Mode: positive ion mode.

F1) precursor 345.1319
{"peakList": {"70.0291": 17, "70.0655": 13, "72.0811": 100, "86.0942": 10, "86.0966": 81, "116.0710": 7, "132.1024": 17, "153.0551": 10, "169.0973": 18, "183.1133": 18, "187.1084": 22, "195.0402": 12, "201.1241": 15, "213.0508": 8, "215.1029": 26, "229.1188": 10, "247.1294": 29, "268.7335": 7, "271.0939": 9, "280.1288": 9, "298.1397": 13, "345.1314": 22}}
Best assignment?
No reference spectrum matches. No formula scored well. Low-mass fragments fit 153.0551 C8H9O3+, 132.1024 C6H14NO2+, 116.0710 C5H10NO2+, 86.0966 C5H12N+, 72.0811 C4H10N+, 70.0655 C4H8N+, 70.0291 C3H4NO+. Possible markers: 86.0966 (leucine or isoleucine immonium). Observed at 2.0 min.

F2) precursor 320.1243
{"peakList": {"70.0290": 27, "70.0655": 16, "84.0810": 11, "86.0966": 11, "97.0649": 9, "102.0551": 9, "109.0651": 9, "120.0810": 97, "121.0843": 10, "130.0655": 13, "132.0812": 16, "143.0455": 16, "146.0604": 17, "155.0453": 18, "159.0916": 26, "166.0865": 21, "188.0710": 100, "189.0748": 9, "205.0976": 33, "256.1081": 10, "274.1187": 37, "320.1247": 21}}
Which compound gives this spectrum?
[M+H]+ of C15H17N3O5; a weak lead is aspartyltryptophan, NC(CC(=O)O)C(=O)NC(Cc1c[nH]c2ccccc12)C(=O)O or something close to it. Likely class: Carboxylic acids and derivatives. (p = 0.51). Observed at 2.2 min.
Peaks:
70.0290 C3H4NO+
70.0655 C4H8N+
84.0810 C5H10N+
86.0966 C5H12N+
97.0649 C6H9O+
102.0551 C4H8NO2+
109.0651 C7H9O+
120.0810 C8H10N+
130.0655 C9H8N+
132.0812 C9H10N+
143.0455 C5H7N2O3+
146.0604 C9H8NO+
155.0453 C6H7N2O3+
159.0916 C10H11N2+
166.0865 C9H12NO2+
188.0710 C11H10NO2+
205.0976 C11H13N2O2+
256.1081 C14H14N3O2+ loss of CH2O2 + H2O
274.1187 C14H16N3O3+ loss of CH2O2
320.1247 precursor
Candidates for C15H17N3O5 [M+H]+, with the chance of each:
aspartyltryptophan, NC(CC(=O)O)C(=O)NC(Cc1c[nH]c2ccccc12)C(=O)O (0.34)
NC(CC(=O)NC(Cc1c[nH]c2ccccc12)C(=O)O)C(=O)O (0.03)
none of these (0.63)

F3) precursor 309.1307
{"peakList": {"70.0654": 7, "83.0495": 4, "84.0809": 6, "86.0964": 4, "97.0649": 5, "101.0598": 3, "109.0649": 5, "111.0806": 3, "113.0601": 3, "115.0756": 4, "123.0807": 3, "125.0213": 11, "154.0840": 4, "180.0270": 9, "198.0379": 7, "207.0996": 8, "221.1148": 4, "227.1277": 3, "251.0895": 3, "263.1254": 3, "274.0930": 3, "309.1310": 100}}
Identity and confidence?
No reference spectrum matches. No formula scored well. Losses from the precursor: H2O + NH3 to 274.0930, CH2O2 to 263.1254. Low-mass fragments fit 113.0601 C6H9O2+, 86.0964 C5H12N+, 84.0809 C5H10N+, 83.0495 C5H7O+, 70.0654 C4H8N+. Possible markers: 86.0964 (leucine or isoleucine immonium), 84.0809 (lysine or pipecolate immonium), 70.0654 (proline immonium). Observed at 2.2 min.

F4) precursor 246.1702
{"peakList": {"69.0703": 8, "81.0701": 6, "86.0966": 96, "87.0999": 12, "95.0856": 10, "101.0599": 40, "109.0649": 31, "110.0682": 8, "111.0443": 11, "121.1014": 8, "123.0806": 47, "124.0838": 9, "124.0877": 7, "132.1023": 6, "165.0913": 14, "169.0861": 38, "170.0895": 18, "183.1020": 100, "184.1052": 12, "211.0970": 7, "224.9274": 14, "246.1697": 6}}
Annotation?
Ion formula probably C12H24NO4+. (p = 0.82). Observed at 2.1 min.
Peaks:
69.0703 C5H9+
81.0701 C6H9+
95.0856 C7H11+
101.0599 C5H9O2+
109.0649 C7H9O+
111.0443 C6H7O2+
121.1014 C9H13+
165.0913 C10H13O2+ loss of C2H11NO2
169.0861 C9H13O3+ loss of C3H11NO
183.1020 C10H15O3+ loss of C2H9NO
246.1697 precursor

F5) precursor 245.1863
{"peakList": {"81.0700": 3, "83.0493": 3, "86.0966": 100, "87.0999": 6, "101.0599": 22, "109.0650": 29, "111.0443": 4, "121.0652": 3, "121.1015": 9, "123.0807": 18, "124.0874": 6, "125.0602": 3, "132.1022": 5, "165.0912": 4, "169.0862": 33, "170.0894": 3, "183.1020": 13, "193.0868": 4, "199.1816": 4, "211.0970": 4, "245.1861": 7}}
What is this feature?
[M+H]+ of C12H24N2O3; a weak lead is Leucylleucine, CC(C)CC(N)C(=O)NC(CC(C)C)C(=O)O or something close to it. Likely class: Carboxylic acids and derivatives. (p = 0.66). Observed at 2.0 min.
Peaks:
86.0966 C5H12N+
101.0599 C5H9O2+
109.0650 C7H9O+
121.1015 C9H13+
132.1022 C6H14NO2+
245.1861 precursor

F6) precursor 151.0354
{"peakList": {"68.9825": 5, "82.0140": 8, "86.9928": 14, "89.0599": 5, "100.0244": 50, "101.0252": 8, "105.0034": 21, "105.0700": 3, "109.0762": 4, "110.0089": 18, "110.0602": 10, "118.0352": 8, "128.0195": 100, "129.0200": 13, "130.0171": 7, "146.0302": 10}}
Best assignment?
Likely magnesium adduct ion: MgC5H7N2O2+. (p = 0.79). Observed at 2.1 min.

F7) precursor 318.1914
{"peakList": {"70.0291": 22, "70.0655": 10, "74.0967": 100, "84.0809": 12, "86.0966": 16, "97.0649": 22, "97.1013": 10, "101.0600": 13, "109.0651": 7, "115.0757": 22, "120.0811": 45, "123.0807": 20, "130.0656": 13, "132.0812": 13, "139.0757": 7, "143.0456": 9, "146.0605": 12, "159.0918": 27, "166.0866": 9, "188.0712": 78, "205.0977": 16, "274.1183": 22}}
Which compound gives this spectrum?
Composition C15H28NO6+; not identified further. This scan alone may not settle the call. (p = 0.91). Observed at 2.2 min.
Peaks:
97.0649 C6H9O+
97.1013 C7H13+
101.0600 C5H9O2+
109.0651 C7H9O+
115.0757 C6H11O2+
139.0757 C8H11O2+
166.0866 C9H12NO2+

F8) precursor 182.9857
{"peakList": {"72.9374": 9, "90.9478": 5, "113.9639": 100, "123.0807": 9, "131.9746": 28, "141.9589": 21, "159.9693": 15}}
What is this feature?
Reads as inorganic or metal-containing ion. (p = 0.80). Observed at 2.0 min.

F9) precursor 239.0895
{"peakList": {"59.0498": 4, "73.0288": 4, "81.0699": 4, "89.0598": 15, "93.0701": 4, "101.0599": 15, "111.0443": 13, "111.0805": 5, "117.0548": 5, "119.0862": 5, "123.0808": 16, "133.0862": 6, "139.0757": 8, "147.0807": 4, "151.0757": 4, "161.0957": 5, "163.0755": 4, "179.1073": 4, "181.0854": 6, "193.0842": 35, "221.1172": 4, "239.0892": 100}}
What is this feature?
Ion formula probably C10H16NaO5+. This scan alone may not settle the call. (p = 0.73). Observed at 2.2 min.
Peaks:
59.0498 C3H7O+
73.0288 C3H5O2+
81.0699 C6H9+
89.0598 C4H9O2+
93.0701 C7H9+
101.0599 C5H9O2+
111.0443 C6H7O2+
111.0805 C7H11O+
117.0548 C5H9O3+
119.0862 C9H11+
133.0862 C6H13O3+
139.0757 C8H11O2+
147.0807 C10H11O+ loss of H5NaO4
151.0757 C9H11O2+ loss of CH5NaO3
163.0755 C10H11O2+ loss of H5NaO3
181.0854 C10H13O3+ loss of H3NaO2
193.0842 C9H14NaO3+ loss of CH2O2
239.0892 precursor

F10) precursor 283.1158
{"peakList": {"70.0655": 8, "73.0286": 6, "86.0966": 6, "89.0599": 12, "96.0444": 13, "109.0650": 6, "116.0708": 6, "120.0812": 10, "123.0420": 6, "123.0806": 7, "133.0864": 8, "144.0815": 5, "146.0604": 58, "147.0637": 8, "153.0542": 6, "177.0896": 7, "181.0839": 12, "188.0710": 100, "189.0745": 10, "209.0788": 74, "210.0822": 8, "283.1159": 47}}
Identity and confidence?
C12H20NaO6+; most likely C12H20O6 as [M+Na]+. No structure assigned. Much of the strong signal is not assigned to this ion. Observed at 2.3 min.

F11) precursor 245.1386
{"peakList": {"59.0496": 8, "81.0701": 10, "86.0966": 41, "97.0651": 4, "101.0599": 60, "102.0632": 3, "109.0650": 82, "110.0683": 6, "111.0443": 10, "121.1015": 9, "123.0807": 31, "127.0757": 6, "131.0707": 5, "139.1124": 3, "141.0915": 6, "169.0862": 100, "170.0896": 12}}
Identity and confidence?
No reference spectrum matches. No formula scored well. Low-mass fragments fit 141.0915 C8H13O2+, 127.0757 C7H11O2+, 121.1015 C9H13+, 109.0650 C7H9O+, 86.0966 C5H12N+, 81.0701 C6H9+, 59.0496 C3H7O+. Possible markers: 86.0966 (leucine or isoleucine immonium). Observed at 2.3 min.

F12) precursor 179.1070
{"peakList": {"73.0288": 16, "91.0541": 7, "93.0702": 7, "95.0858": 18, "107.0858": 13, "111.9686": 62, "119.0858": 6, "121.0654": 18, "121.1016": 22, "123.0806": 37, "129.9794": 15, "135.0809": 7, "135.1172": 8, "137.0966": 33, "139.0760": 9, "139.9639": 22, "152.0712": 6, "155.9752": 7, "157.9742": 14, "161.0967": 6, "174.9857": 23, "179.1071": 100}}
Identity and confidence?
Composition C11H15O2+; not identified further. (p = 1.00). Observed at 2.2 min.
Peaks:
73.0288 C3H5O2+
91.0541 C7H7+ loss of C4H8O2
93.0702 C7H9+ loss of C4H6O2
95.0858 C7H11+ loss of C4H4O2
107.0858 C8H11+ loss of C3H4O2
119.0858 C9H11+ loss of C2H4O2
121.0654 C8H9O+ loss of C3H6O
121.1016 C9H13+ loss of C2H2O2
135.0809 C9H11O+ loss of C2H4O
135.1172 C10H15+ loss of CO2
137.0966 C9H13O+ loss of C2H2O
139.0760 C8H11O2+ loss of C3H4
161.0967 C11H13O+ loss of H2O
179.1071 precursor

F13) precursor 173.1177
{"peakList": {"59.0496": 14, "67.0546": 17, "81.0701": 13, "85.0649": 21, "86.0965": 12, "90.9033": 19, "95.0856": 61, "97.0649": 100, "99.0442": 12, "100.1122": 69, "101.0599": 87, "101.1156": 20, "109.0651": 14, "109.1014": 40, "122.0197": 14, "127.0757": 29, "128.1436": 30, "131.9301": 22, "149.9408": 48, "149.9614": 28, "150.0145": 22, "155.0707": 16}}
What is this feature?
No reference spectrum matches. No formula scored well. Losses from the precursor: C2H6O to 127.0757, CH2O2 + H2O to 109.1014. Low-mass fragments fit 127.0757 C7H11O2+, 109.1014 C8H13+, 100.1122 C6H14N+, 95.0856 C7H11+, 81.0701 C6H9+, 67.0546 C5H7+, 59.0496 C3H7O+. Observed at 2.1 min.

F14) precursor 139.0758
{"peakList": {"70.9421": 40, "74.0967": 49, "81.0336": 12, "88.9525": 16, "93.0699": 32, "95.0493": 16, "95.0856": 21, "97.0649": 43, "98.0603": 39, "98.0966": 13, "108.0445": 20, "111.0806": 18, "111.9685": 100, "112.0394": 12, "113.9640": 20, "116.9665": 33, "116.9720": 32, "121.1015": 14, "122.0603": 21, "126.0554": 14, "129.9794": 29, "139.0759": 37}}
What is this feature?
Composition C8H11O2+; not identified further. This scan alone may not settle the call. Observed at 2.0 min.

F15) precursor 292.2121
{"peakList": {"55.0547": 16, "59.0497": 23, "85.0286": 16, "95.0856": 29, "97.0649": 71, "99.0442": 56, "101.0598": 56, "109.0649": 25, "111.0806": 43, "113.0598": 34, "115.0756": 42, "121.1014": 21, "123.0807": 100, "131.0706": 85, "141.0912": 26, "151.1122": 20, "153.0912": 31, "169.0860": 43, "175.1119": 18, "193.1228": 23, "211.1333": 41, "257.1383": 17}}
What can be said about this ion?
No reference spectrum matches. Formula candidates: C14H30NO5+ (score 0.62, explains 91%). Under C14H30NO5+: assigned ions: 211.1333 C12H19O3+, 193.1228 C12H17O2+, 175.1119 C12H15O+, 153.0912 C9H13O2+, 151.1122 C10H15O+, 141.0912 C8H13O2+, 131.0706 C6H11O3+, 121.1014 C9H13+, 115.0756 C6H11O2+, 113.0598 C6H9O2+, 111.0806 C7H11O+, 109.0649 C7H9O+, 101.0598 C5H9O2+, 99.0442 C5H7O2+, 97.0649 C6H9O+, 95.0856 C7H11+, 85.0286 C4H5O2+, 59.0497 C3H7O+, 55.0547 C4H7+. Observed at 2.3 min.

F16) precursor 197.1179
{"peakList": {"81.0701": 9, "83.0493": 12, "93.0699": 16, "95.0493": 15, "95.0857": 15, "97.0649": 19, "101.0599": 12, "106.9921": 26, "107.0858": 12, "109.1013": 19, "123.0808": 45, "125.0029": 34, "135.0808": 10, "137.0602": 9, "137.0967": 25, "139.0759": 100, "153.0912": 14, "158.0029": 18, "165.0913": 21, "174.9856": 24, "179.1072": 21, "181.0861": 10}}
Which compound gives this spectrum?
Ion formula probably C11H17O3+. (p = 0.82). Observed at 2.0 min.
Peaks:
81.0701 C6H9+
83.0493 C5H7O+
93.0699 C7H9+
95.0493 C6H7O+
95.0857 C7H11+
97.0649 C6H9O+
101.0599 C5H9O2+ loss of C6H8O
107.0858 C8H11+ loss of C3H6O3
109.1013 C8H13+ loss of C3H4O3
135.0808 C9H11O+ loss of C2H6O2
137.0602 C8H9O2+ loss of C3H8O
137.0967 C9H13O+ loss of C2H4O2
139.0759 C8H11O2+ loss of C3H6O
153.0912 C9H13O2+ loss of C2H4O
165.0913 C10H13O2+ loss of CH4O
179.1072 C11H15O2+ loss of H2O
181.0861 C10H13O3+ loss of CH4

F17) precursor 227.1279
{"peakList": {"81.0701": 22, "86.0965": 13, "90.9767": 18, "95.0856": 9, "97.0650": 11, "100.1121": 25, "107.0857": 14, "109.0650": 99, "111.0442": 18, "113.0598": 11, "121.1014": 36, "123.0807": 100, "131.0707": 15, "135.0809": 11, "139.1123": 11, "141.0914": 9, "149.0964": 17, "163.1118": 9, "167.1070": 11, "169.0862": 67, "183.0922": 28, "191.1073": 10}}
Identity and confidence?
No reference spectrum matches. No formula scored well. Losses from the precursor: C2H4O2 to 167.1070, C6H10O4 to 81.0701. Low-mass fragments fit 141.0914 C8H13O2+, 139.1123 C9H15O+, 135.0809 C9H11O+, 131.0707 C6H11O3+, 121.1014 C9H13+, 107.0857 C8H11+, 97.0650 C6H9O+, 95.0856 C7H11+, 86.0965 C5H12N+, 81.0701 C6H9+. Observed at 2.3 min.

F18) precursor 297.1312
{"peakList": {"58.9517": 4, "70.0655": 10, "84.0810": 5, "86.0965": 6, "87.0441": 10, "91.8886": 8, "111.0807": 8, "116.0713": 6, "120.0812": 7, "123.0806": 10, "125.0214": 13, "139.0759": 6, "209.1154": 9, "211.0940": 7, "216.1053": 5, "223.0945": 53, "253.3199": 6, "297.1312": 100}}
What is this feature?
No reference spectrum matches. No formula scored well. Low-mass fragments fit 120.0812 C8H10N+, 116.0713 C5H10NO2+, 111.0807 C7H11O+, 87.0441 C4H7O2+, 86.0965 C5H12N+, 84.0810 C5H10N+, 70.0655 C4H8N+. Possible markers: 70.0655 (proline immonium). Observed at 2.3 min.

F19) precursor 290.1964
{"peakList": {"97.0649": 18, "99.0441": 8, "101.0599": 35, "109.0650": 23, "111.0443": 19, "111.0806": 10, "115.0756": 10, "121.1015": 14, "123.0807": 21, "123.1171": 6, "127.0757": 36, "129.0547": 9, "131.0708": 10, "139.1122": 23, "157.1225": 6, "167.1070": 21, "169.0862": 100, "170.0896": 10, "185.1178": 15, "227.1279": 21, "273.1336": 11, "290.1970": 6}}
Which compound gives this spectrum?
Ion formula probably C14H28NO5+. (p = 0.55). Observed at 2.3 min.
Peaks:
97.0649 C6H9O+
99.0441 C5H7O2+
101.0599 C5H9O2+
109.0650 C7H9O+
111.0443 C6H7O2+
111.0806 C7H11O+
115.0756 C6H11O2+
121.1015 C9H13+
123.1171 C9H15+
127.0757 C7H11O2+
129.0547 C6H9O3+
131.0708 C6H11O3+
139.1122 C9H15O+
157.1225 C9H17O2+
185.1178 C10H17O3+
227.1279 C12H19O4+ loss of C2H9NO
290.1970 precursor

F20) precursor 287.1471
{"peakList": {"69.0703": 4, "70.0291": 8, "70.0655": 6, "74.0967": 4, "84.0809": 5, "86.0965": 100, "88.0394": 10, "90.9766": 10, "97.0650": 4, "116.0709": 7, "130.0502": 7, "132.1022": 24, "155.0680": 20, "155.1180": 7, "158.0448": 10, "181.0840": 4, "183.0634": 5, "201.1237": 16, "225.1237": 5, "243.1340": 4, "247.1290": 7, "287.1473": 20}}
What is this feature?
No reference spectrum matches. No formula scored well. Low-mass fragments fit 132.1022 C6H14NO2+, 116.0709 C5H10NO2+, 88.0394 C3H6NO2+, 86.0965 C5H12N+, 70.0655 C4H8N+, 70.0291 C3H4NO+. Possible markers: 86.0965 (leucine or isoleucine immonium). Observed at 2.1 min.

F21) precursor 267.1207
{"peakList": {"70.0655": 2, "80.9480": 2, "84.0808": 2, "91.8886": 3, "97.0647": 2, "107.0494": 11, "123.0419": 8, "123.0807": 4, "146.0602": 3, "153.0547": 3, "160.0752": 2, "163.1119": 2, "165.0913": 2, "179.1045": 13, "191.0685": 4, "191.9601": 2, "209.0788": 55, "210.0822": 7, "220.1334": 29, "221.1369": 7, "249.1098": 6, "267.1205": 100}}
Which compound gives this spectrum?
Ion formula probably C12H20NaO5+. (p = 0.88). Observed at 2.2 min.
Peaks:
97.0647 C6H9O+
107.0494 C7H7O+
123.0419 C5H8NaO2+
153.0547 C8H9O3+
163.1119 C11H15O+
165.0913 C10H13O2+
179.1045 C9H16NaO2+ loss of C3H4O3
191.0685 C9H12NaO3+ loss of C3H8O2
209.0788 C9H14NaO4+ loss of C3H6O
249.1098 C12H18NaO4+ loss of H2O
267.1205 precursor

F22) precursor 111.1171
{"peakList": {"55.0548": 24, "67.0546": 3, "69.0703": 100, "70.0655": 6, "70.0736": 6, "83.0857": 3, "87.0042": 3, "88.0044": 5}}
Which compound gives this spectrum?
C8H15+; most likely C8H16O as [M+H-H2O]+. No structure assigned. This scan alone may not settle the call. (p = 0.85). Observed at 2.2 min.
Peaks:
55.0548 C4H7+ loss of C4H8
69.0703 C5H9+ loss of C3H6
Candidates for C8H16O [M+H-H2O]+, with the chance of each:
1-Octen-3-ol, C=CC(O)CCCCC (0.22)
none of these (0.78)

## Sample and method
Sample origin: Mus musculus
MS platform: Q Exactive
Study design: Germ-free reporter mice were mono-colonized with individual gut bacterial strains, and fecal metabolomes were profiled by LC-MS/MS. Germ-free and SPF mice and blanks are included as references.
Material: feces
Treatment: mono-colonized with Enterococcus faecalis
Study: Mono-Colonized GF Reporter Mice
